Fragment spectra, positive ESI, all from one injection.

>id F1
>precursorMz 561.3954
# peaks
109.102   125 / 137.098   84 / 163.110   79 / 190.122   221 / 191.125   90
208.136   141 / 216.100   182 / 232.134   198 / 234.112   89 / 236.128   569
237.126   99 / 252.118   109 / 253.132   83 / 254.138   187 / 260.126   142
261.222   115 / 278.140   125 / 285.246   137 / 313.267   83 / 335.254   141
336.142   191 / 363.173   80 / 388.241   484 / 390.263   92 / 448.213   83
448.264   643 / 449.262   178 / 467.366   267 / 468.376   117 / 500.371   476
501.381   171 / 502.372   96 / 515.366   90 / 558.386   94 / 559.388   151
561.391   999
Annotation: No confident formula. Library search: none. Elutes at 8.4 min.

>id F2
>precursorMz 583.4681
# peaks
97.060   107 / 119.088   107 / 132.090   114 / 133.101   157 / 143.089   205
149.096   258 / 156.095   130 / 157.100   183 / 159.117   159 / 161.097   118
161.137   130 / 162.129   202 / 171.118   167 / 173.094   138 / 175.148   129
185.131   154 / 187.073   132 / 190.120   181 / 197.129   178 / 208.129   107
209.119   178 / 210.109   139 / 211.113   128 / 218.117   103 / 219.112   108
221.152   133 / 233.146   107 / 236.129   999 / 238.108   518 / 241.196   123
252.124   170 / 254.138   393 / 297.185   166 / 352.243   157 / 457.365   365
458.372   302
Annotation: Small ions: 171.118 C13H15+, 159.117 C12H15+, 133.101 C10H13+. Candidate ion formulas, none certain: C33H63N2O6+ 0.13. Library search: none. Elutes at 8.4 min.

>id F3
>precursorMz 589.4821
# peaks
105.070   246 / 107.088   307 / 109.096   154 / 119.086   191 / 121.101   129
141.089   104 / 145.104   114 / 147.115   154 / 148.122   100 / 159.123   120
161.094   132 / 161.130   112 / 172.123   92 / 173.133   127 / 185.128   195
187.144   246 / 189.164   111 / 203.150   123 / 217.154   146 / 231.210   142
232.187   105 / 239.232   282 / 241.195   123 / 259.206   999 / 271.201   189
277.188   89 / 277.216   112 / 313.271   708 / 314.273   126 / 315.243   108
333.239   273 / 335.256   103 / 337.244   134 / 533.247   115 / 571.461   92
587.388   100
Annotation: The ion is C37H65O5+. Much of the strong signal is not assigned to this ion. Elutes at 9.1 min.

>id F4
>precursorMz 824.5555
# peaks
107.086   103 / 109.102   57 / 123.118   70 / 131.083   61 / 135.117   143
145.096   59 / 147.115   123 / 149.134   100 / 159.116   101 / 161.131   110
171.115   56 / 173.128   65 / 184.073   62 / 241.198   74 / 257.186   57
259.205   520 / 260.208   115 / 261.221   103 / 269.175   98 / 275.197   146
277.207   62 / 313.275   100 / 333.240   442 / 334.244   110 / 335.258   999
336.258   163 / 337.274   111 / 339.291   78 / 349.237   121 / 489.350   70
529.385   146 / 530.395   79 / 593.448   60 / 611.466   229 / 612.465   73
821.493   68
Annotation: Small ions: 145.096 C6H13N2O2+, 135.117 C10H15+, 109.102 C8H13+, 107.086 C8H11+. No confident formula. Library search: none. Elutes at 7.8 min.

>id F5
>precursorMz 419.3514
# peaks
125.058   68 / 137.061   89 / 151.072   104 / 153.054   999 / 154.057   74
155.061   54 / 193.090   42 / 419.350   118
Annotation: Ion C27H47O3+, likely [M+H]+ of C27H46O3; structure open. Class: Prenol lipids. Elutes at 9.0 min.
Peaks:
- 419.350 = C27H47O3+ precursor
- 153.054 = C8H9O3+

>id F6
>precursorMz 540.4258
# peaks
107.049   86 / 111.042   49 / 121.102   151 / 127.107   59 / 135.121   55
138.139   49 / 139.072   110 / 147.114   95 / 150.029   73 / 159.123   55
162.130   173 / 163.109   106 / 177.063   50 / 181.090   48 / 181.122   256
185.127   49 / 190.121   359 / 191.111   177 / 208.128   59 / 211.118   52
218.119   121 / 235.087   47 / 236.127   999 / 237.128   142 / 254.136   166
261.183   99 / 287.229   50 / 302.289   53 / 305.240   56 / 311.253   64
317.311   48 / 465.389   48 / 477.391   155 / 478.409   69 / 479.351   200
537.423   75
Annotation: Ion formula probably C31H58NO6+. Elutes at 8.4 min.
Peaks:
- 477.391 = C30H53O4+ (loss of CH5NO2)
- 261.183 = C17H25O2+
- 236.127 = C13H18NO3+
- 211.118 = C8H19O6+
- 190.121 = C12H16NO+
- 181.122 = C11H17O2+
- 121.102 = C9H13+
- 107.049 = C7H7O+

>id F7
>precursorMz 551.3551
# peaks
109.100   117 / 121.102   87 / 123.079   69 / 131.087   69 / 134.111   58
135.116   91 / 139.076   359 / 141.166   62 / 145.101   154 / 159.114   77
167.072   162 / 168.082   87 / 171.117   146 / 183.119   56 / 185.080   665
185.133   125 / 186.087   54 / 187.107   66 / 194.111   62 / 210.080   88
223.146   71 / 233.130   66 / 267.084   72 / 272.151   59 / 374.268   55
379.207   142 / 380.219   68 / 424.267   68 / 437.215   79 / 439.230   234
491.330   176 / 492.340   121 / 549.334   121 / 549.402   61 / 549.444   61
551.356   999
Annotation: Small ions: 171.117 C13H15+, 145.101 C11H13+, 135.116 C10H15+, 121.102 C9H13+, 109.100 C8H13+. No confident formula. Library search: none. Elutes at 8.2 min.

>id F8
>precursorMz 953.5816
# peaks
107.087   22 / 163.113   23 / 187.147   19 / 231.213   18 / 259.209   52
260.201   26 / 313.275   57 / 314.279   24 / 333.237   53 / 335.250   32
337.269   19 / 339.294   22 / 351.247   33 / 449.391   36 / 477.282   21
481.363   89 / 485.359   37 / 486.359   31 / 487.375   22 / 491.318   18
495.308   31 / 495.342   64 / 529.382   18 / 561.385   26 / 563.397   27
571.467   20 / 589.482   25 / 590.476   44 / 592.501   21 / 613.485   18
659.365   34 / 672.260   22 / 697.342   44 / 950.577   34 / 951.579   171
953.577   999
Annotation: Small ions: 163.113 C11H15O+. No confident formula. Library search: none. Elutes at 7.9 min.

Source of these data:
Species: Acer (maple)
Instrument: maXis
Sample: material: maple leaves; extract: DCM:MeOH 2:1; method: maXis Q-TOF, C18, positive ESI
Title: 3DAtta texana fungus garden
